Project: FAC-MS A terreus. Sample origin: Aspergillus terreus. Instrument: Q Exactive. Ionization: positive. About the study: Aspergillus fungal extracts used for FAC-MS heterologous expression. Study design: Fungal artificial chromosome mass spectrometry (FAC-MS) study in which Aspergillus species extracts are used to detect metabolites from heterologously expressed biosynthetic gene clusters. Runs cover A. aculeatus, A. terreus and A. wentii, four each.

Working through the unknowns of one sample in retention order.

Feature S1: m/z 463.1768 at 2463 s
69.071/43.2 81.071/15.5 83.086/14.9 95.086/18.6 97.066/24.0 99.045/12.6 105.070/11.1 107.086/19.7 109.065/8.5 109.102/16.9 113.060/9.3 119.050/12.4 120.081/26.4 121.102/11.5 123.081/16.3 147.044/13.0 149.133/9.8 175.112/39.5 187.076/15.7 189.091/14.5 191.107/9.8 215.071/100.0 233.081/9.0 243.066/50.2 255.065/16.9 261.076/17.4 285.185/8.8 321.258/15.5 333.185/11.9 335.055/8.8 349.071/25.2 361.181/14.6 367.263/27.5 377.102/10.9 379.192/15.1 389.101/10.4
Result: Likely metal adduct ion. Estimated probability 0.50.

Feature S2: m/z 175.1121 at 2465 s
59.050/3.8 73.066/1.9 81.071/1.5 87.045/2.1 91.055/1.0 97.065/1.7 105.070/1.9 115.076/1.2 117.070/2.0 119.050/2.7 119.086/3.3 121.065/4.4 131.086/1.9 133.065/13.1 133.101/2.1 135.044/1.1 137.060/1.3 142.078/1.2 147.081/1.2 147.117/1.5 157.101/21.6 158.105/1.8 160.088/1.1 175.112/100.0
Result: By mass alone: 157.101 C12H13+, 133.101 C10H13+, 131.086 C10H11+, 121.065 C8H9O+, 119.086 C9H11+, 117.070 C9H9+, 105.070 C8H9+, 97.065 C6H9O+. No confident formula. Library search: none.

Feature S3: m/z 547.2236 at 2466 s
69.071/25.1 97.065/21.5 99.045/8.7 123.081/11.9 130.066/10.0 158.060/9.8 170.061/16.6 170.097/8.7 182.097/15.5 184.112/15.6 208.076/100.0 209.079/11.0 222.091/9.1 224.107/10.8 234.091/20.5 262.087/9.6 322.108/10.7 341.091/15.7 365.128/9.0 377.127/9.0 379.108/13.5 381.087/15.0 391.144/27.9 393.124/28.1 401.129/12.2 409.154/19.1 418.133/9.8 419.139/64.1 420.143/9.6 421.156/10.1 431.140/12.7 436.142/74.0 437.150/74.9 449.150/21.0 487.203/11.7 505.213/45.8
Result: By mass alone: 170.097 C12H12N+, 158.060 C10H8NO+, 130.066 C9H8N+, 123.081 C8H11O+, 99.045 C5H7O2+, 97.065 C6H9O+. No confident formula. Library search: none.

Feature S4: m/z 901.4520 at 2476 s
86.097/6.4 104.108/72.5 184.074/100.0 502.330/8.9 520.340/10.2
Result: By mass alone: 104.108 C5H14NO+, 86.097 C5H12N+. Often a marker: 104.108 (choline); isomers are possible. No confident formula. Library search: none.

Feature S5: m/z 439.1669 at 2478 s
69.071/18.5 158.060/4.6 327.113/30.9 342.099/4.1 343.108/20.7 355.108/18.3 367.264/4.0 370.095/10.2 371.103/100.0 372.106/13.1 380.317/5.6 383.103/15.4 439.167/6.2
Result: No confident formula. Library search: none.

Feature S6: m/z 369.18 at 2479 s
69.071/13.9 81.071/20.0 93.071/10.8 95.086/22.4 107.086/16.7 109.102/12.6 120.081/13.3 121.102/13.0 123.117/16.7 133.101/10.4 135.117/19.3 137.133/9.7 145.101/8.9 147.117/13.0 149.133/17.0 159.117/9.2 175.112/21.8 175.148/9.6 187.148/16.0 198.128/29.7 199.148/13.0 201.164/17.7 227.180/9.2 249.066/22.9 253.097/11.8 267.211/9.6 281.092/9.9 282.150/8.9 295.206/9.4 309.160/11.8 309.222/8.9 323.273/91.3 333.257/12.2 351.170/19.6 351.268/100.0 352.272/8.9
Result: By mass alone: 149.133 C11H17+, 147.117 C11H15+, 135.117 C10H15+, 123.117 C9H15+, 121.102 C9H13+, 120.081 C8H10N+, 107.086 C8H11+, 95.086 C7H11+. No confident formula. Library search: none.

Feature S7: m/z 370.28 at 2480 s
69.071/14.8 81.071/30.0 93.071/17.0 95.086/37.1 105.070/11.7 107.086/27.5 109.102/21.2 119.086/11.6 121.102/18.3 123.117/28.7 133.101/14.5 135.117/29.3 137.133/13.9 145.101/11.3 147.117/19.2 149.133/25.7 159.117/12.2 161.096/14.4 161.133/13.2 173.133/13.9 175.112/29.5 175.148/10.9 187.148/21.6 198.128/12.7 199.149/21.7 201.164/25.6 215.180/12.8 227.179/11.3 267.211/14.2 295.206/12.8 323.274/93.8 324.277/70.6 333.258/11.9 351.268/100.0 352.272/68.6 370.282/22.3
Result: By mass alone: 149.133 C11H17+, 147.117 C11H15+, 135.117 C10H15+, 123.117 C9H15+, 121.102 C9H13+, 109.102 C8H13+, 107.086 C8H11+, 95.086 C7H11+. No confident formula. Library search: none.

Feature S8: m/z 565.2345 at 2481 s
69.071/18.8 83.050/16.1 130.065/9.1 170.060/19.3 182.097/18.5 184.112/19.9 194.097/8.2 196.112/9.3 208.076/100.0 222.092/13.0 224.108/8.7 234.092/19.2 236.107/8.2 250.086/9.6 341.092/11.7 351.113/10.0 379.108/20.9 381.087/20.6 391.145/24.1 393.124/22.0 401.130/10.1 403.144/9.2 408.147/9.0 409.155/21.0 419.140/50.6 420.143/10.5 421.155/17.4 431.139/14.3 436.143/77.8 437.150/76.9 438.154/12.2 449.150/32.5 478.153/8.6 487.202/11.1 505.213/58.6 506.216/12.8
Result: By mass alone: 130.065 C9H8N+. No confident formula. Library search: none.

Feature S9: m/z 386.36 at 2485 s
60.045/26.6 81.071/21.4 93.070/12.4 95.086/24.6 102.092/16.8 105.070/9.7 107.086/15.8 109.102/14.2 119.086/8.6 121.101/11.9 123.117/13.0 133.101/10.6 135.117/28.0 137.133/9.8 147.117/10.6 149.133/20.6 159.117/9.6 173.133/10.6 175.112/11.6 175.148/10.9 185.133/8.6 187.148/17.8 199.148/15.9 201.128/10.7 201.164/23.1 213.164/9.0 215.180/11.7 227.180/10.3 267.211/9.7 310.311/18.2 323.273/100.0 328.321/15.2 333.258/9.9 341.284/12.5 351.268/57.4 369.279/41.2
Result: By mass alone: 149.133 C11H17+, 135.117 C10H15+, 123.117 C9H15+, 109.102 C8H13+, 107.086 C8H11+, 102.092 C5H12NO+, 95.086 C7H11+, 93.070 C7H9+. No confident formula. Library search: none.

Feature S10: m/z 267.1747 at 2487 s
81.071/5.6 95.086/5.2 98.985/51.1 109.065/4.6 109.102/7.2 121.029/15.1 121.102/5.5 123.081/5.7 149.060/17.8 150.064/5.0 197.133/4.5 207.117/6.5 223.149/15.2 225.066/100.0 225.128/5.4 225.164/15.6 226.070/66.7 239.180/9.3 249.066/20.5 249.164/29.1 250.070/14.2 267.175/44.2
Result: By mass alone: 123.081 C8H11O+, 121.102 C9H13+, 109.102 C8H13+, 95.086 C7H11+. No confident formula. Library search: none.

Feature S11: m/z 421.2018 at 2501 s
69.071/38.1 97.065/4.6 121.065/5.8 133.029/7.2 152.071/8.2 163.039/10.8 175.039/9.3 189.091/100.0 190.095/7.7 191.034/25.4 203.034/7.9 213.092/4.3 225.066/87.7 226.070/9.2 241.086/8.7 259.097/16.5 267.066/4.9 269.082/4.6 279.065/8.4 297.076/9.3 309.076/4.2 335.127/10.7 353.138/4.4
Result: By mass alone: 152.071 C8H10NO2+, 121.065 C8H9O+. No confident formula. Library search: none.

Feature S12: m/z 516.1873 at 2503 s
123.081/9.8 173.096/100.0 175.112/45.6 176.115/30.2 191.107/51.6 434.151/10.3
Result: By mass alone: 123.081 C8H11O+. No confident formula. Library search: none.

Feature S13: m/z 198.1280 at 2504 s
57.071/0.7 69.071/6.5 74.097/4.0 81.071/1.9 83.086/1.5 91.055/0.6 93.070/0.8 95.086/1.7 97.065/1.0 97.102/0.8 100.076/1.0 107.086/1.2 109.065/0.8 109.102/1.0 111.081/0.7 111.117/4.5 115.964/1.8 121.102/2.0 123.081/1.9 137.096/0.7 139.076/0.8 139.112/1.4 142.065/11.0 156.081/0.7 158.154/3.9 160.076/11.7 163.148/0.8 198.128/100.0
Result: By mass alone: 156.081 C11H10N+, 142.065 C10H8N+, 93.070 C7H9+, 91.055 C7H7+. No confident formula. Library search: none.

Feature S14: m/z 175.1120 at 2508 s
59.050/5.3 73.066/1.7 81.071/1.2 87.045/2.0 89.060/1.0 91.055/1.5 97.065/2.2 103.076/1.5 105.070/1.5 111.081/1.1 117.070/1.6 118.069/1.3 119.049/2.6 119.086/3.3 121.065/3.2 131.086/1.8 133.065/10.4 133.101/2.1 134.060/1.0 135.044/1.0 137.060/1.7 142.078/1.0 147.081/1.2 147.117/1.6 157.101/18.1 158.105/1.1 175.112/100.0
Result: By mass alone: 157.101 C12H13+, 147.117 C11H15+, 133.101 C10H13+, 131.086 C10H11+, 121.065 C8H9O+, 119.086 C9H11+, 117.070 C9H9+, 97.065 C6H9O+. No confident formula. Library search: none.

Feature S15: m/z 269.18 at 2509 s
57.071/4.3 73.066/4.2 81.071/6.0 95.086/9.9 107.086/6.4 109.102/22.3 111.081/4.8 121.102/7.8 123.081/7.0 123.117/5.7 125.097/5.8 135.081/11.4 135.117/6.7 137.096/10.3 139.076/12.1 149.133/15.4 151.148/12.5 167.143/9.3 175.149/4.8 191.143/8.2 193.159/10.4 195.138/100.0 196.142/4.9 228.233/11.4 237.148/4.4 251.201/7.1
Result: By mass alone: 151.148 C11H19+, 149.133 C11H17+, 135.117 C10H15+, 123.117 C9H15+, 121.102 C9H13+, 109.102 C8H13+, 107.086 C8H11+, 95.086 C7H11+. No confident formula. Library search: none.
